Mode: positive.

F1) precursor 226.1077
[226.1075] 999 = C11H16NO4+ (precursor), [126.0550] 586 = C6H8NO2+, [157.0604] 382, [101.0597] 285 = C5H9O2+, [55.0547] 117 = C4H7+, [83.0491] 82 = C5H7O+, [86.0964] 74 = C5H12N+, [131.1057] 60, [97.0289] 59 = C5H5O2+, [147.9828] 57, [58.9507] 41, [50.0128] 41
Result: Ion formula probably C11H16NO4+. Confidence 0.63. Eluted at 1.9 min.
Possible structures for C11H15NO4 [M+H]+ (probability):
  5-(3-hydroxy-2-methyl-4-oxo-1-pyridinyl)pentanoic acid, Cc1c(O)c(=O)ccn1CCCCC(=O)O (0.35)
  something else (0.65)

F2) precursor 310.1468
[310.1464] 999 = C16H24NO3S+ (precursor), [146.0268] 603 = C5H8NO2S+, [100.0216] 143 = C4H6NS+, [302.1320] 42, [129.8643] 41, [101.0164] 40, [152.8493] 39, [105.0002] 38 = C3H5O2S+
Result: Ion formula probably C16H24NO3S+. A better scan would help confirm this. Confidence 0.80. Eluted at 1.9 min.
Possible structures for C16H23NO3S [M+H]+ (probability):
  CCC(C)(C)c1ccc(OCC2NC(C(=O)O)CS2)cc1 (0.24)
  Cc1ccc(C(C)(C)C)c(OCC2NC(C(=O)O)CS2)c1 (0.07)
  something else (0.69)

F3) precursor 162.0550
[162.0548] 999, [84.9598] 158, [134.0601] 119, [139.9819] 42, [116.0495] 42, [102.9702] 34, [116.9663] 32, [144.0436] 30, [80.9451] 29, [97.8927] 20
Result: Ion formula probably C9H8NO2+. Eluted at 2.0 min.

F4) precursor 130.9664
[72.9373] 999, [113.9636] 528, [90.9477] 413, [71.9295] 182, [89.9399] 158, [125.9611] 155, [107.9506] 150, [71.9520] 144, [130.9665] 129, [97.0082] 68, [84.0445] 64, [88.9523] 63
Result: Reads as inorganic or metal-containing ion. Confidence 0.80. Eluted at 2.0 min.

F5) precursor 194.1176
[194.1174] 999 = C11H16NO2+ (precursor), [135.0439] 612 = C8H7O2+ (C3H9N lost), [58.0656] 196 = C3H8N+, [71.9522] 37, [107.0491] 31 = C7H7O+ (C4H9NO lost)
Result: Tentatively (4-carboxyphenyl)methyl-trimethylazanium, C[N+](C)(C)Cc1ccc(C(=O)O)cc1 (C11H16NO2, [M]+). Confidence 0.58. Eluted at 2.0 min.
Possible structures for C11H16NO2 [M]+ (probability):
  (4-carboxyphenyl)methyl-trimethylazanium, C[N+](C)(C)Cc1ccc(C(=O)O)cc1 (0.58)
  (3-carboxyphenyl)methyl-trimethylazanium, C[N+](C)(C)Cc1cccc(C(=O)O)c1 (0.06)
  something else (0.36)

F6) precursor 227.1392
[157.0607] 999 = C6H9N2O3+ (C5H10 lost), [86.0968] 386 = C5H12N+, [126.0551] 123 = C6H8NO2+, [101.0599] 122 = C5H9O2+, [97.0286] 118 = C5H5O2+, [114.0553] 68 = C5H8NO2+, [185.9823] 66, [70.0657] 56 = C4H8N+, [110.0713] 54, [107.0850] 52 = C8H11+, [61.0410] 50
Result: Tentatively pentobarbital, CCCC(C)C1(CC)C(=O)NC(=O)NC1=O (C11H18N2O3, [M+H]+). Confidence 0.60. Eluted at 2.1 min.
Possible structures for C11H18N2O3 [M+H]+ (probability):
  pentobarbital, CCCC(C)C1(CC)C(=O)NC(=O)NC1=O (0.60)
  Amobarbital, CCC1(CCC(C)C)C(=O)N=C(O)NC1=O (0.14)
  5-ethyl-5-pentan-3-yl-1,3-diazinane-2,4,6-trione, CCC(CC)C1(CC)C(=O)NC(=O)NC1=O (0.08)
  something else (0.18)

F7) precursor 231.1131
[214.0863] 999 = C13H12NO2+ (NH3 lost), [231.1131] 932 = C13H15N2O2+ (precursor), [72.0810] 203 = C4H10N+, [113.0724] 50, [93.9533] 44
Result: Ion formula probably C13H15N2O2+. A better scan would help confirm this. Confidence 0.90. Eluted at 2.1 min.

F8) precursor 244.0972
[244.0966] 999 = C14H14NO3+ (precursor), [96.0443] 674 = C5H6NO+, [131.0490] 467 = C9H7O+, [103.0543] 443 = C8H7+, [86.0966] 321, [107.0493] 305 = C7H7O+, [70.0655] 106 = C4H8N+, [84.0809] 65, [197.9993] 55, [130.0859] 53, [242.1687] 50, [142.9960] 47
Result: Ion formula probably C14H14NO3+. Confidence 0.86. Eluted at 2.2 min.
Possible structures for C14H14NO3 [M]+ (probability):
  2-(3-hydroxypyridin-1-ium-1-yl)-3-phenylpropanoate, O=C(O)C(Cc1ccccc1)[n+]1cccc(O)c1 (0.30)
  something else (0.70)

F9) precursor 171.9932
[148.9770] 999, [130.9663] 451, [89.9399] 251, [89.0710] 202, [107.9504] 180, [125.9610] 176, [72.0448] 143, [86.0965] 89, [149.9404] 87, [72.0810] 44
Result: Reads as inorganic or metal-containing ion. Confidence 0.80. Eluted at 2.3 min.

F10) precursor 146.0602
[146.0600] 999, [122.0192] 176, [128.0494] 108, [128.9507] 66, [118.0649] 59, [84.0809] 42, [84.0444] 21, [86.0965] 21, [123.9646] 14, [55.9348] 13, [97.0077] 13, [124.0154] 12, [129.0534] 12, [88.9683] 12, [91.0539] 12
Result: Composition C9H8NO+; not identified further. Eluted at 2.3 min.

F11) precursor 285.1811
[285.1801] 999 = C14H25N2O4+ (precursor), [101.0600] 98 = C5H9O2+, [186.0915] 75 = C12H12NO+ (C2H13NO3 lost), [168.1022] 49 = C9H14NO2+, [185.1286] 44 = C9H17N2O2+, [76.8855] 39, [85.9115] 38
Result: Likely formula C14H24N2O4 ([M+H]+, ion C14H25N2O4+). A better scan would help confirm this. Confidence 0.75. Eluted at 2.3 min.

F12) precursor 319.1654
[319.1649] 999 = C17H23N2O4+ (precursor), [219.1129] 151 = C12H15N2O2+, [71.0435] 24, [84.0808] 22 = C5H10N+, [55.0546] 20 = C4H7+
Result: Likely formula C17H22N2O4 ([M+H]+, ion C17H23N2O4+). A better scan would help confirm this. Confidence 0.74. Eluted at 2.4 min.

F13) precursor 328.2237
[70.0655] 999 = C4H8N+, [136.0757] 657 = C8H10NO+, [169.1332] 507 = C9H17N2O+, [215.1394] 377 = C10H19N2O3+, [197.1288] 108 = C10H17N2O2+, [86.0966] 105 = C5H12N+, [72.0809] 101 = C4H10N+, [297.3627] 69, [111.8935] 67, [300.1097] 63, [211.1449] 61 = C11H19N2O2+, [84.0808] 58 = C5H10N+
Result: Tentatively Ile-Pro-Val, CCC(C)C(N)C(=O)N1CCCC1C(=O)NC(C(=O)O)C(C)C or a related isomer (C16H29N3O4, [M+H]+). Confidence 0.52. Eluted at 2.4 min.

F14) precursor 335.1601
[335.1599] 999 = C17H23N2O5+ (precursor), [235.1079] 321 = C12H15N2O3+, [120.0806] 55 = C8H10N+, [84.0811] 45 = C5H10N+, [219.1499] 42 = C13H19N2O+, [55.0547] 42 = C4H7+, [174.8180] 33, [163.9088] 32, [97.1311] 31, [75.1096] 30
Result: Ion formula probably C17H23N2O5+. A better scan would help confirm this. Confidence 0.69. Eluted at 2.4 min.

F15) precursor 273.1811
[273.1814] 999 = C13H25N2O4+ (precursor), [255.1703] 262 = C13H23N2O3+ (H2O lost), [255.1108] 76, [202.0607] 61, [219.1499] 59 = C13H19N2O+ (3 H2O lost), [118.0674] 53, [114.8388] 48
Result: Ion formula probably C13H25N2O4+. A better scan would help confirm this. Confidence 0.70. Eluted at 2.4 min.
Possible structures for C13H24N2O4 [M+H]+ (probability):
  1,3-bis(2-hydroxybutyl)-5,5-dimethylimidazolidine-2,4-dione, CCC(O)CN1C(=O)N(CC(O)CC)C(C)(C)C1=O (0.14)
  CCCN=C1NC2C(CC(C(C)(C)O)C(O)C2O)O1 (0.03)
  something else (0.83)

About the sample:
Sample origin: Rattus
Mass spectrometer: Q Exactive
Preparation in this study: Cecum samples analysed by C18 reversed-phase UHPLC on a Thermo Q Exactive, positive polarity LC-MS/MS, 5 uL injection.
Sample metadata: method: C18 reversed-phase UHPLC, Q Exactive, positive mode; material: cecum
Study: SEED - Rat Cecum
MassIVE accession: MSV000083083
